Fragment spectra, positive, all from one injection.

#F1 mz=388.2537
• 133.0859(100) "C6H13O3+"
• 177.1122(29) "C8H17O4+"
• 221.1386(4)
• 239.1497(2)
• 283.1751(3)
• 327.2016(5) "C14H31O8+ (loss of C2H7NO)"
• 370.0570(38)
• 371.2276(21) "C16H35O9+ (loss of NH3)"
What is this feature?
Likely Octaethylene glycol, OCCOCCOCCOCCOCCOCCOCCOCCO (C16H34O9, [M+NH4]+). Likely class: Organooxygen compounds. Retention time: 146 s.
Possible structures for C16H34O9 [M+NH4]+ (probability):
  Octaethylene glycol, OCCOCCOCCOCCOCCOCCOCCOCCO: 0.90
  something else: 0.10

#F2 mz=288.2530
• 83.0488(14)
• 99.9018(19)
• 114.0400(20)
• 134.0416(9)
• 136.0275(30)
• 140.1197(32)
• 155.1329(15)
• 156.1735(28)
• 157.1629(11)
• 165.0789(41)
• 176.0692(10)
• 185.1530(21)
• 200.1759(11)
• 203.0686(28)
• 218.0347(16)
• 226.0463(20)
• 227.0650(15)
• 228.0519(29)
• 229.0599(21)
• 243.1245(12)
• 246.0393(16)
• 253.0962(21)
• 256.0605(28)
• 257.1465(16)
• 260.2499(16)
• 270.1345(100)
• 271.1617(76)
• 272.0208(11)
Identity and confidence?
Ion formula probably C16H34NO3+. Retention time: 190 s.

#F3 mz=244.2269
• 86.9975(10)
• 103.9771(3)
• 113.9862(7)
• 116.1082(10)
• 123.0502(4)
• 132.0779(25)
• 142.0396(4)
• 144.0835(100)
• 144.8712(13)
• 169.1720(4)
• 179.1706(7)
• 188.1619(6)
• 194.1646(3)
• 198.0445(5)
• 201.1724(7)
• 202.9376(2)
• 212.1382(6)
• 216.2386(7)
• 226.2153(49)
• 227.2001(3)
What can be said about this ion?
Ion formula probably C14H30NO2+. Retention time: 194 s.

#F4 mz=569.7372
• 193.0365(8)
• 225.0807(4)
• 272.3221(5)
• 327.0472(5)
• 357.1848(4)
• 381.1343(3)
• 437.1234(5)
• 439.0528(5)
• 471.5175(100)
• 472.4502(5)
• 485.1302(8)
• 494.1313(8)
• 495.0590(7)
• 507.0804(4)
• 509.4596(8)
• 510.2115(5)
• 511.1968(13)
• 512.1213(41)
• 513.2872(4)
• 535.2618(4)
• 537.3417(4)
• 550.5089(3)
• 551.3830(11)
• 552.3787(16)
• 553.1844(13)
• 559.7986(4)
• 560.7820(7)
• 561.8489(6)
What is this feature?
Likely inorganic or metal-containing ion. This scan alone may not settle the call. Retention time: 207 s.

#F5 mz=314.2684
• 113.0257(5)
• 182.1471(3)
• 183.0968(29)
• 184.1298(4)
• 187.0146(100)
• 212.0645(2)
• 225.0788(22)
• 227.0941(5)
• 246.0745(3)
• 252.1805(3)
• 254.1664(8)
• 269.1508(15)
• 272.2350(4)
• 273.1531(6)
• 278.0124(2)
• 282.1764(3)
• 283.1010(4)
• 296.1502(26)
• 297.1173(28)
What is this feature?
Ion formula probably C18H36NO3+. Much of the strong signal is not assigned to this ion. Retention time: 211 s.

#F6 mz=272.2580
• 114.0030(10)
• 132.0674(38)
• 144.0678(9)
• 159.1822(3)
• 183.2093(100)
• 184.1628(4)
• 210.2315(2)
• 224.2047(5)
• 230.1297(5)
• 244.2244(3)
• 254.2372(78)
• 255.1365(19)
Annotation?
Ion formula probably C16H34NO2+. Retention time: 234 s.

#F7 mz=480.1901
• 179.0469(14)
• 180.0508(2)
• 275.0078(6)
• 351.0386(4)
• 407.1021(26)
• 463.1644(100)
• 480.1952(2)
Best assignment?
Mass differences fit NH3 to 463.1644. Ranked ion formulas (unconfirmed): C29H26N3O4+, score 0.76. Assuming C29H26N3O4+: main product ions: 463.1644 C29H23N2O4+, 407.1021 C25H15N2O4+. Retention time: 271 s.

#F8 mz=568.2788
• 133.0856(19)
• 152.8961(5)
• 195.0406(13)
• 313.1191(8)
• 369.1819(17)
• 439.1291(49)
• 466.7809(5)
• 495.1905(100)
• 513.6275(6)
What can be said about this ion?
Low-mass fragments fit 133.0856 C6H13O3+. Often a marker: 133.0856 (polyethylene glycol unit); isomers are possible. Ranked ion formulas (unconfirmed): C34H38N3O5+, score 0.27. Retention time: 277 s.

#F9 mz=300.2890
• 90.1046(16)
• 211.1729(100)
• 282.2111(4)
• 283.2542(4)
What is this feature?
The ion is C18H38NO2+. Retention time: 318 s.

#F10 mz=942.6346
• 91.0540(2)
• 117.0910(5) "C6H13O2+"
• 119.0493(3)
• 119.0856(2)
• 121.0647(21) "C8H9O+"
• 131.0701(10) "C6H11O3+"
• 133.0858(100) "C6H13O3+"
• 135.0803(6) "C9H11O+"
• 147.0804(22) "C10H11O+"
• 149.0962(9) "C10H13O+"
• 163.1117(8) "C11H15O+"
• 165.0909(13) "C10H13O2+"
• 167.1065(2)
• 175.0964(7) "C8H15O4+"
• 177.1122(17) "C8H17O4+"
• 191.1066(5) "C12H15O2+"
• 193.1222(6) "C12H17O2+"
• 209.1173(5) "C12H17O3+"
• 211.1323(2)
• 221.1395(2)
• 245.1906(3)
• 247.2054(77) "C17H27O+"
• 261.2208(3)
• 273.2210(8) "C19H29O+"
• 289.2530(5) "C20H33O+"
• 291.2318(73) "C19H31O2+"
Best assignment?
[M+NH4]+ of C47H88O17; a weak lead is CCCCCCCCCc1ccc(OCCOCCOCCOCCOCCOCCOCCOCCOCCOCCOCCOCCOCCOCCOCCOCCO)cc1 or something close to it. Retention time: 364 s.
Possible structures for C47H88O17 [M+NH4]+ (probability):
  CCCCCCCCCc1ccc(OCCOCCOCCOCCOCCOCCOCCOCCOCCOCCOCCOCCOCCOCCOCCOCCO)cc1: 0.19
  CCCCCC(C)(CC)c1ccc(OCCOCCOCCOCCOCCOCCOCCOCCOCCOCCOCCOCCOCCOCCOCCOCCO)cc1: 0.05
  CCCCCCC(C)(C)c1ccc(OCCOCCOCCOCCOCCOCCOCCOCCOCCOCCOCCOCCOCCOCCOCCOCCO)cc1: 0.04
  CCCC(C)(CC(C)C)c1ccc(OCCOCCOCCOCCOCCOCCOCCOCCOCCOCCOCCOCCOCCOCCOCCOCCO)cc1: 0.03
  something else: 0.69

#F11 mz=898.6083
• 117.0910(6) "C6H13O2+"
• 121.0648(21) "C8H9O+"
• 131.0703(12) "C6H11O3+"
• 133.0859(100) "C6H13O3+"
• 135.0805(4) "C9H11O+"
• 147.0806(21) "C10H11O+"
• 149.0962(11) "C10H13O+"
• 163.1117(6) "C11H15O+"
• 165.0910(14) "C10H13O2+"
• 175.0966(7) "C8H15O4+"
• 177.1122(19) "C8H17O4+"
• 191.1068(5) "C12H15O2+"
• 193.1224(5) "C12H17O2+"
• 209.1174(5) "C12H17O3+"
• 211.1332(3)
• 247.2056(80) "C17H27O+"
• 261.2212(3)
• 273.2216(8) "C19H29O+"
• 289.2531(5) "C20H33O+"
• 291.2320(78) "C19H31O2+"
• 317.2456(2)
What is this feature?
[M+NH4]+ of C45H84O16; a weak lead is CCCCCCCCCc1ccc(OCCOCCOCCOCCOCCOCCOCCOCCOCCOCCOCCOCCOCCOCCOCCO)cc1 or something close to it. Retention time: 364 s.
Possible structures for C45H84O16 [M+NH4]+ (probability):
  CCCCCCCCCc1ccc(OCCOCCOCCOCCOCCOCCOCCOCCOCCOCCOCCOCCOCCOCCOCCO)cc1: 0.25
  CCCCCC(C)(CC)c1ccc(OCCOCCOCCOCCOCCOCCOCCOCCOCCOCCOCCOCCOCCOCCOCCO)cc1: 0.04
  something else: 0.71

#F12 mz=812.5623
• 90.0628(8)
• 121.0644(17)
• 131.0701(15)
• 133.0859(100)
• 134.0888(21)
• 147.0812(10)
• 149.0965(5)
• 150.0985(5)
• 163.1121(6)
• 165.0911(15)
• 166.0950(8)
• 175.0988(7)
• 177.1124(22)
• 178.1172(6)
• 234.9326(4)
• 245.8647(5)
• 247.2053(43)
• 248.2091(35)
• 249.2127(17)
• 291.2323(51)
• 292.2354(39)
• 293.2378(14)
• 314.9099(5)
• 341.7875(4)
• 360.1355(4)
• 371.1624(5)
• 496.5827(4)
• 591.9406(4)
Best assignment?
[M+NH4]+ of C41H76O14; a weak lead is CCCCCCCCCc1ccc(OCCOCCOCCOCCOCCOCCOCCOCCOCCOCCOCCOCCOCCO)cc1 or something close to it. The selected precursor is its M+2 isotope peak. Retention time: 375 s.

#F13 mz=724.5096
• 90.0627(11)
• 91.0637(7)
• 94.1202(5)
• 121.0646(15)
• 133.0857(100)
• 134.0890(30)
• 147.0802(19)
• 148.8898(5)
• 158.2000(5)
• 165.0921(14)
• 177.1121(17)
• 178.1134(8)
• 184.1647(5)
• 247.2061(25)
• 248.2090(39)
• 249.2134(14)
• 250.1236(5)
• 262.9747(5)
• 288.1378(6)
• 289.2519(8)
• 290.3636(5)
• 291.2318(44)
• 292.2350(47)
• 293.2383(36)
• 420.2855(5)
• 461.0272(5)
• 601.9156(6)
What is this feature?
[M+NH4]+ of C37H68O12; a weak lead is CCCCCCCCCc1ccc(OCCOCCOCCOCCOCCOCCOCCOCCOCCOCCOCCO)cc1 or something close to it. The selected precursor is its M+2 isotope peak. Retention time: 384 s.

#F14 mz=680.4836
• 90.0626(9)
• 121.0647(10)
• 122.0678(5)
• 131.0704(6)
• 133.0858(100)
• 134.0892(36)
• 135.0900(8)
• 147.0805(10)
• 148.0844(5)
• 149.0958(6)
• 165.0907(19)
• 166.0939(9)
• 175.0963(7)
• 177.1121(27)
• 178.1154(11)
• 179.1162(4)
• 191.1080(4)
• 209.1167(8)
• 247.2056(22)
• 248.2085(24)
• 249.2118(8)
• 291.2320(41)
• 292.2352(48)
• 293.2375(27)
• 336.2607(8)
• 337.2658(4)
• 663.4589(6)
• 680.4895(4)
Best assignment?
[M+NH4]+ of C35H64O11; a weak lead is CCCCCCCCCc1ccc(OCCOCCOCCOCCOCCOCCOCCOCCOCCOCCO)cc1 or something close to it. The selected precursor is its M+2 isotope peak. Retention time: 388 s.

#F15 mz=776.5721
• 97.1010(4) "C7H13+"
• 111.1169(4)
• 117.0909(14) "C6H13O2+"
• 131.0704(6) "C6H11O3+"
• 133.0859(100) "C6H13O3+"
• 135.1020(2)
• 175.0968(3)
• 177.1121(28) "C8H17O4+"
• 221.1373(3)
• 257.2482(3)
• 328.8348(4)
Best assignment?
[M+NH4]+ of C38H78O14; a weak lead is CCCCCCCCCCCCOCCOCCOCCOCCOCCOCCOCCOCCOCCOCCOCCOCCOCCO or something close to it. Likely class: Organooxygen compounds. Retention time: 409 s.
Possible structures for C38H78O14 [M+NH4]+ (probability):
  CCCCCCCCCCCCOCCOCCOCCOCCOCCOCCOCCOCCOCCOCCOCCOCCOCCO: 0.57
  something else: 0.43

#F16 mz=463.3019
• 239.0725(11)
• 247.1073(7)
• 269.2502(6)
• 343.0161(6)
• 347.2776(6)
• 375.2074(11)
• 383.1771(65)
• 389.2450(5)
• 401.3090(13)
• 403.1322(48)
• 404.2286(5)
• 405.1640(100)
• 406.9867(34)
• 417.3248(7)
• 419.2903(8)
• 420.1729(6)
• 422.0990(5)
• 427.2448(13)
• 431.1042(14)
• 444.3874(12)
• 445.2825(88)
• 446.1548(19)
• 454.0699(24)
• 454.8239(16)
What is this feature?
The ion is C25H44NaO6+. This ion alone may not settle the call. Retention time: 415 s.

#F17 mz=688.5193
• 97.1010(4)
• 111.1168(4) "C8H15+"
• 113.1325(3)
• 117.0910(11) "C6H13O2+"
• 131.0704(4)
• 133.0860(100) "C6H13O3+"
• 169.1954(2)
• 175.0965(2)
• 177.1121(27) "C8H17O4+"
• 221.1385(3)
• 257.2471(3)
Best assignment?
[M+NH4]+ of C34H70O12; a weak lead is CCCCCCCCCCCCOCCOCCOCCOCCOCCOCCOCCOCCOCCOCCOCCO or something close to it. Likely class: Organooxygen compounds. Retention time: 417 s.
Possible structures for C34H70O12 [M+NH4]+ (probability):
  CCCCCCCCCCCCOCCOCCOCCOCCOCCOCCOCCOCCOCCOCCOCCO: 0.69
  something else: 0.31

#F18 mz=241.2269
• 97.1010(4) "C7H13+ (loss of C7H16N2O)"
• 111.1167(2)
• 198.2218(90) "C13H28N+ (loss of HNCO)"
• 224.2009(5) "C14H26NO+ (loss of NH3)"
• 241.2275(100) "C14H29N2O+ (precursor)"
Identity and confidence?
C14H29N2O+; most likely C14H28N2O as [M+H]+. No structure assigned. Retention time: 436 s.
Possible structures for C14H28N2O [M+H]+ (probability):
  1,3-diazacyclohexadecan-2-one, O=C1NCCCCCCCCCCCCCN1: 0.19
  something else: 0.81

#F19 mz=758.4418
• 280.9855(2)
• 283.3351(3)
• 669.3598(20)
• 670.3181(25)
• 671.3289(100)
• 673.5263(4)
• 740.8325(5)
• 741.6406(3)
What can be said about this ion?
Ranked ion formulas (unconfirmed): C35H69NO14P+, score 0.11. Retention time: 501 s.

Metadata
Organism: Homo sapiens
MS platform: LTQ Velos ETD
Sample: clinical group: undiagnosed disease patient or family member; material: cerebrospinal fluid; method: lipidomics LC-MS/MS positive mode
Dataset: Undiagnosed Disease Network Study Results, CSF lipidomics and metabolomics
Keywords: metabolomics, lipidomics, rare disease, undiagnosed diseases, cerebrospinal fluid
